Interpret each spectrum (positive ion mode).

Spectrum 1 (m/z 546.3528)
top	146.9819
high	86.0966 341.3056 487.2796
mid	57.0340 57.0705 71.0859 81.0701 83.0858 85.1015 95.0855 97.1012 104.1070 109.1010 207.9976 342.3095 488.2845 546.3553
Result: Assigned ions: 487.2796 C23H45NaO7P+, 341.3056 C21H41O3+, 146.9819 C2H5NaO4P+, 95.0855 C7H11+, 86.0966 C5H12N+, 71.0859 C5H11+. Ion C26H54NNaO7P+, likely [M+Na]+ of C26H54NO7P; structure open. Class: Glycerophospholipids. Eluted at 6.7 min.

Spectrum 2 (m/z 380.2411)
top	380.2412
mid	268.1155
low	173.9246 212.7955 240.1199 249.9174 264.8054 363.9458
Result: Tentative composition C19H35NNaO5+. Eluted at 6.7 min.

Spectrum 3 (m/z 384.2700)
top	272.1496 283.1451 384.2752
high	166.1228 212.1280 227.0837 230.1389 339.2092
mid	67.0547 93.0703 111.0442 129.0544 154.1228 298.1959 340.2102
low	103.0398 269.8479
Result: Fragments with one fitting formula: 166.1228 C10H16NO+, 129.0544 C6H9O3+, 111.0442 C6H7O2+, 93.0703 C7H9+. Eluted at 6.7 min.

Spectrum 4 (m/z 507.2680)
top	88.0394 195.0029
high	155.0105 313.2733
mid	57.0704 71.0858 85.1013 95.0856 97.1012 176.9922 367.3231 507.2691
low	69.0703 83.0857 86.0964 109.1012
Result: Tentative composition C22H45NaO9P+. Eluted at 6.7 min.

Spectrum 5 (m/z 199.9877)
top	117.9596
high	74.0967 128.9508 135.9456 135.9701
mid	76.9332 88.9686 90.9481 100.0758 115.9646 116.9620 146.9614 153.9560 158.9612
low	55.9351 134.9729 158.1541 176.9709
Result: Reads as inorganic or metal-containing ion. Eluted at 6.7 min.

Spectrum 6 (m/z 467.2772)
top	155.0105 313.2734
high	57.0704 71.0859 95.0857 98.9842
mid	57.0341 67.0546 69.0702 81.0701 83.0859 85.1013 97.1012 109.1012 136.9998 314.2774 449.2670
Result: Tentative composition C22H44O8P+. Class: Glycerophospholipids. Eluted at 6.8 min.

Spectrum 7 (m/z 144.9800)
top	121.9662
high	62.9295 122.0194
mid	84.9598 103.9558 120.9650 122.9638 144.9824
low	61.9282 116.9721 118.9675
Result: Reads as inorganic or metal-containing ion. Eluted at 6.8 min.

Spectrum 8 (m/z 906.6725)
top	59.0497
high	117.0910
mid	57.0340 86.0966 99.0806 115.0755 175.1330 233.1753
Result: [M+NH4]+ of C45H92O16, probably CC(O)COC(C)COC(C)COC(C)COC(C)COC(C)COC(C)COC(C)COC(C)COC(C)COC(C)COC(C)COC(C)COC(C)COC(C)CO. Class: Organooxygen compounds. Eluted at 6.8 min.
Ranked candidates for C45H92O16 [M+NH4]+: CC(O)COC(C)COC(C)COC(C)COC(C)COC(C)COC(C)COC(C)COC(C)COC(C)COC(C)COC(C)COC(C)COC(C)COC(C)CO 0.77; none of these 0.23

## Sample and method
Organism or sample type: Mus musculus
Instrument: Q Exactive
Preparation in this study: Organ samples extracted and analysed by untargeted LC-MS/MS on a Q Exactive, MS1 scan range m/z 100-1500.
Material: lung
Sex: female
Dataset: ABX 3D Mouse Plates 22-28
Tags: 3DMouse
Repository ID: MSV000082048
